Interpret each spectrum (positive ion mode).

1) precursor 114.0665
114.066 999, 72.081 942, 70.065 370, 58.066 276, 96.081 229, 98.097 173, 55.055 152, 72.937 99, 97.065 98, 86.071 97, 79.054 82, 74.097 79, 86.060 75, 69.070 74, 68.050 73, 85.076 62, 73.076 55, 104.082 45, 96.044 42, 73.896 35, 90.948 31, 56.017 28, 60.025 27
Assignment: Best ion formula, uncertain: C4H8N3O+. Elutes at 4.5 min.

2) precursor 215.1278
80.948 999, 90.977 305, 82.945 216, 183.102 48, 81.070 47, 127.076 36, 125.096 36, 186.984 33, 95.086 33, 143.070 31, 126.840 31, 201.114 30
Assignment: Reads as inorganic or metal-containing ion. Elutes at 4.7 min.

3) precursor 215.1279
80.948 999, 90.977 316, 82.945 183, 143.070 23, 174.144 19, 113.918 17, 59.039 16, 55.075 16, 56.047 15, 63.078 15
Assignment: Reads as inorganic or metal-containing ion. Elutes at 6.1 min.

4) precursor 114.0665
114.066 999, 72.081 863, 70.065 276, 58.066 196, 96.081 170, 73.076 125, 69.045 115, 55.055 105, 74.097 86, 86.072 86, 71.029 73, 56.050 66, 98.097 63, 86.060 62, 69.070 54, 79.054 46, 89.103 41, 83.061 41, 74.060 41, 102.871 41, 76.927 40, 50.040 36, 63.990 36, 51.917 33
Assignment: Ion C4H8N3O+, likely [M+H]+ of C4H7N3O; structure open. Elutes at 6.3 min.

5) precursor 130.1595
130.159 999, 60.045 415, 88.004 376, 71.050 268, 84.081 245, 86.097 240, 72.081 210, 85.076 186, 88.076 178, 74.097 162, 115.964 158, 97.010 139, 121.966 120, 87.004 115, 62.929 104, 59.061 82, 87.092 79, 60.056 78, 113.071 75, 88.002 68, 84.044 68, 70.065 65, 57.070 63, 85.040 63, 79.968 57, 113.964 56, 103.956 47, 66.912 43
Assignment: Best ion formula, uncertain: C8H20N+. Much of the strong signal is not assigned to this ion. Elutes at 6.6 min.

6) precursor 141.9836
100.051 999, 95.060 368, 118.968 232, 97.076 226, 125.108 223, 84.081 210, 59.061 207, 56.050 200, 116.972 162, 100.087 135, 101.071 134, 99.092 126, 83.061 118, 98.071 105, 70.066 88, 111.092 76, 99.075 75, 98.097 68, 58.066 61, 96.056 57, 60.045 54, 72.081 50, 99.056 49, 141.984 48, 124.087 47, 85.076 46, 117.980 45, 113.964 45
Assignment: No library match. Formula: undetermined. Elutes at 7.7 min.

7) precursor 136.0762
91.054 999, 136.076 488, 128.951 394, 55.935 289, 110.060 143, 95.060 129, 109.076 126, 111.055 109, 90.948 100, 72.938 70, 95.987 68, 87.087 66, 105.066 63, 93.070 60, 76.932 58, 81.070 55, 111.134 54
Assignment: The ion is C8H10NO+. Elutes at 8.8 min.

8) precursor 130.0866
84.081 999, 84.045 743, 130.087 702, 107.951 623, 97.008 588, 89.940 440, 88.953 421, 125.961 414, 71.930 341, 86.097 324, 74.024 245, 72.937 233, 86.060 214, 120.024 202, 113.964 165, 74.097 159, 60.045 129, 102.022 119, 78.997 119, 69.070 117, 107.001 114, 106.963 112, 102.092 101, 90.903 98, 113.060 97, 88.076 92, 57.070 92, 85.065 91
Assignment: Ion C6H12NO2+, likely [M+H]+ of C6H11NO2; structure open. Elutes at 9.9 min.

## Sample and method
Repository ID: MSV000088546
